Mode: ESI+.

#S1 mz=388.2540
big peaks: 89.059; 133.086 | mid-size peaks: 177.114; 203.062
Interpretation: Composition C16H38NO9+; not identified further. A better scan would help confirm this. Retention time: 2.9 min.
Annotated peaks: 89.059 = C4H9O2+ | 133.086 = C6H13O3+

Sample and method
MS platform: maXis
Run type: blank
Method: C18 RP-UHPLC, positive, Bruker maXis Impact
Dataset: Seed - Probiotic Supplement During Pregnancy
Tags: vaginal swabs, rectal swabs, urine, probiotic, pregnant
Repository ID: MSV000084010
